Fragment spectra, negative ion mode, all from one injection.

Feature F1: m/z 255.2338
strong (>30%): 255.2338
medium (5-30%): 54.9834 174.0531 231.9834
Tentative composition C16H31O2-. The spectrum may be mixed. It comes off at 337 s. Energy setting: 30.

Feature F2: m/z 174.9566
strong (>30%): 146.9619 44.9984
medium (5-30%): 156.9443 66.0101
Likely inorganic or metal-containing ion. This scan alone may not settle the call. (p = 0.78). It comes off at 337 s. Energy setting: 30.

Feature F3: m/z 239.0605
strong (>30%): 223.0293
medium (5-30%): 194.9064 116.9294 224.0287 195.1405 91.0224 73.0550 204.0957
Formula candidates: C8H15O6S- 0.37. It comes off at 337 s. Energy setting: 30.

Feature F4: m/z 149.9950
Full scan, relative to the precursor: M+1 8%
strong (>30%): 149.9948 [C5N3O3- (precursor)] 106.0052 [C4N3O-] 41.9987
medium (5-30%): 122.0003 [C4N3O2-] 109.0050
weak (<5%): 118.9002 120.9550 122.9763 100.0851
Ion C5N3O3-, likely [M-H]- of C5HN3O3; structure open. (p = 0.82). It comes off at 337 s. Energy setting: 30.
Possible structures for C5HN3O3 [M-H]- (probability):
  [1,3]oxazolo[5,4-d]pyrimidine-2,5-dione, O=C1N=CC2=NC(=O)OC2=N1, p=0.16
  pyrrolo[3,4-d]imidazole-2,4,6-trione, O=c1nc2c(=O)[nH]c(=O)c-2n1, p=0.06
  something else, p=0.78

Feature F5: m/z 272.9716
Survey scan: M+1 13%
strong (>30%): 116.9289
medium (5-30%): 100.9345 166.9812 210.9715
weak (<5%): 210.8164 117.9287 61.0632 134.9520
Likely inorganic or metal-containing ion. (p = 0.80). It comes off at 338 s. Energy setting: 30.

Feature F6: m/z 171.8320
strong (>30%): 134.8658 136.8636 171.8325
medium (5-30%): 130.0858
Likely inorganic or metal-containing ion. This scan alone may not settle the call. (p = 0.78). It comes off at 338 s. Energy setting: 30.

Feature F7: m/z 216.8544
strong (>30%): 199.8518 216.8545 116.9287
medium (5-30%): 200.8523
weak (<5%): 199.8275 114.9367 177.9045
Likely inorganic or metal-containing ion. (p = 0.80). It comes off at 338 s. Energy setting: 30.

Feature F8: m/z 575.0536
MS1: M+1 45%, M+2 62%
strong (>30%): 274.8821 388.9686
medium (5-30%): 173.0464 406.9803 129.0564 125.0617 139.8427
Likely inorganic or metal-containing ion. (p = 0.80). It comes off at 339 s. Energy setting: 30.

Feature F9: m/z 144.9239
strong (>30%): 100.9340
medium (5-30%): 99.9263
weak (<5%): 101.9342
Likely inorganic or metal-containing ion. This scan alone may not settle the call. (p = 0.78). It comes off at 339 s. Energy setting: 30.

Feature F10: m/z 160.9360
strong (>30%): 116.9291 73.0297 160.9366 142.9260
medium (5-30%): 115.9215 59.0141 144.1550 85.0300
Likely inorganic or metal-containing ion. (p = 0.80) The spectrum may be mixed. It comes off at 339 s. Energy setting: 30.

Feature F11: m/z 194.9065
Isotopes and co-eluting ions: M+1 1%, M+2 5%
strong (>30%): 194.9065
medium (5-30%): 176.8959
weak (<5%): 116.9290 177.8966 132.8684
Likely inorganic or metal-containing ion. (p = 0.80). It comes off at 339 s. Energy setting: 30.

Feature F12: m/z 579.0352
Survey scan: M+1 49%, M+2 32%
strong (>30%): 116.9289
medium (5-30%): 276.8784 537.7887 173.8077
Likely inorganic or metal-containing ion. (p = 0.65). It comes off at 340 s. Energy setting: 30.

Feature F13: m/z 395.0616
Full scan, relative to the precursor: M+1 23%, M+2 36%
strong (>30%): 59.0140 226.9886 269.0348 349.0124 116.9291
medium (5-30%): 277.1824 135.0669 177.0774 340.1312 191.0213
Unassigned. It comes off at 340 s. Energy setting: 30.

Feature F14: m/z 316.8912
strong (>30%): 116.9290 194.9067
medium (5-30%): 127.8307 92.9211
Likely inorganic or metal-containing ion. (p = 0.65). It comes off at 340 s. Energy setting: 30.

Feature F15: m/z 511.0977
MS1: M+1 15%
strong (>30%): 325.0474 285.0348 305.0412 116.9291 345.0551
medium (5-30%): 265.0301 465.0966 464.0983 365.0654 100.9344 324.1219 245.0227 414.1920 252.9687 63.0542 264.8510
Formula candidates: C17H24N2O14P- 0.33. It comes off at 341 s. Energy setting: 30.

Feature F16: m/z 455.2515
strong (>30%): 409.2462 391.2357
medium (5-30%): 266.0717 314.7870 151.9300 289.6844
Mass differences fit CH2O2 to 409.2462, CH2O2 + H2O to 391.2357. Formula candidates: C20H39O11- 0.88. If C20H39O11-: fragments: 409.2462 C19H37O9-, 391.2357 C19H35O8-. The spectrum may be mixed. It comes off at 341 s. Energy setting: 30.

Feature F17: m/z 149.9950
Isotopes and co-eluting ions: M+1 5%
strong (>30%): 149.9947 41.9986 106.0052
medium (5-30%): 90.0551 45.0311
Tentative composition C5N3O3-. It comes off at 341 s. Energy setting: 30.

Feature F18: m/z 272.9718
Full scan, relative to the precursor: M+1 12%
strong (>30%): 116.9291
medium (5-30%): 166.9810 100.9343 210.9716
Likely inorganic or metal-containing ion. (p = 0.80). It comes off at 342 s. Energy setting: 30.

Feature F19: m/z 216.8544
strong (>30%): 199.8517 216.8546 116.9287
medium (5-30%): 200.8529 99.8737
Likely inorganic or metal-containing ion. (p = 0.80). It comes off at 342 s. Energy setting: 30.

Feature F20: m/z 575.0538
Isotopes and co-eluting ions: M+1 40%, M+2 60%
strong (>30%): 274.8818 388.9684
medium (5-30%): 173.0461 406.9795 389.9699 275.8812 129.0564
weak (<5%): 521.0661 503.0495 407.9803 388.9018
Likely inorganic or metal-containing ion. (p = 0.80). It comes off at 343 s. Energy setting: 30.

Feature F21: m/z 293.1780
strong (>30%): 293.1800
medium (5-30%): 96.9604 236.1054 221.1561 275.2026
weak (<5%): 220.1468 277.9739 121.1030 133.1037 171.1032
Unknown. The spectrum may be mixed. It comes off at 343 s. Energy setting: 30.

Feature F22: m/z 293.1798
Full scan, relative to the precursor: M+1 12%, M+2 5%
strong (>30%): 293.1801 [C14H29O4S- (precursor)]
medium (5-30%): 96.9604 [HO4S-] 221.1553 [C14H21O2-] 236.1051
weak (<5%): 275.2020 277.9727 220.1477 121.1024 [C9H13-] 171.1027 [C9H15O3-] 237.1091 70.9474 110.8489
Ion C14H29O4S-, likely [M-H]- of C14H30O4S; structure open. Likely class: Organic sulfuric acids and derivatives. This scan alone may not settle the call. (p = 0.92). It comes off at 343 s. Energy setting: 30.
Possible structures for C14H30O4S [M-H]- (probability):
  Myristyl sulfate, CCCCCCCCCCCCCCOS(=O)(=O)O, p=0.30
  sodium-tetradecyl-sulfate, CCCCC(CC)CCC(CC(C)C)OS(=O)(=O)O, p=0.12
  something else, p=0.58

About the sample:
Acquired on: Thermo Orbitrap Exploris 120
Material: sterilized milk culture
Group: thermophile
Method: negative ion mode
Treatment: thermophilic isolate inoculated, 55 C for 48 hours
Strain: isolate DR1
This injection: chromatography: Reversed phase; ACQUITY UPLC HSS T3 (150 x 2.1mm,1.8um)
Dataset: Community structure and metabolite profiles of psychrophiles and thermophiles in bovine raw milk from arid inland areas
